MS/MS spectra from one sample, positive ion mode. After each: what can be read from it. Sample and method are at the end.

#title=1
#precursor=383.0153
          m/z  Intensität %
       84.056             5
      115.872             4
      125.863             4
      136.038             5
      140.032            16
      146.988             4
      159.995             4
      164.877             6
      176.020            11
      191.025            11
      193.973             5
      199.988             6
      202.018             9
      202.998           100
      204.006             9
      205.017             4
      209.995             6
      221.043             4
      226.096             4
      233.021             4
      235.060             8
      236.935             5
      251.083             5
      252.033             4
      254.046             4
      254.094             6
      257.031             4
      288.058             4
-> Tentative formulas, best first: C9H13N4O9P2+, score 0.20. Elutes at 0.3 min.

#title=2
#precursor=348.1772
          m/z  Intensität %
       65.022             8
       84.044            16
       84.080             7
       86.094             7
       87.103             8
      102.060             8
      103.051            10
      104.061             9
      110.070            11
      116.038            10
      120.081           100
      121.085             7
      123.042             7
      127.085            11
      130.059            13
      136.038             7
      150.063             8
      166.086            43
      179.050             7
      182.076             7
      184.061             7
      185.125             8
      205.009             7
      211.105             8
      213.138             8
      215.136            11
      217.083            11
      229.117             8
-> Low-mass fragments fit 120.081 C8H10N+, 84.080 C5H10N+, 84.044 C4H6NO+. Tentative formulas, best first: C14H26N3O7+, score 0.10. Elutes at 0.8 min.

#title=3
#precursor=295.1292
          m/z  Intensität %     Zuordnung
       46.956            11
       81.049            12
       83.062            14
       84.080            10     C5H10N+
       91.054            11       C7H7+
       94.040            12
       95.074            12
       96.065            11
      103.055            27 C8H7+ (loss of C6H12N2O5)
      104.060            11
      110.071            10
      112.114            11
      113.076            11
      120.044            11 C7H6NO+ (loss of C7H13NO4)
      120.080           100 C8H10N+ (loss of C6H9NO5)
      121.083            11
      129.102            11 C6H13N2O+ (loss of C8H6O4)
      131.088            10
      132.050            12
      134.103            12
      155.014            11
      156.043            11 C10H6NO+ (loss of C4H13NO4)
      158.059            10 C10H8NO+ (loss of C4H11NO4)
      161.094            11
      167.094            11
      190.130            12
      198.106            11
      207.075            11 C10H11N2O3+ (loss of C4H8O2)
-> Best ion formula, uncertain: C14H19N2O5+. Estimated probability 0.53. Elutes at 1.3 min.

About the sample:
Source: Pseudomonas aeruginosa
Instrument: maXis
Preparation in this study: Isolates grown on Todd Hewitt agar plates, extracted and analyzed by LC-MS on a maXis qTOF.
Medium: Todd Hewitt agar
Material: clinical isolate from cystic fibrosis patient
Project: CF Strains Todd Hewitt Agar
Accession: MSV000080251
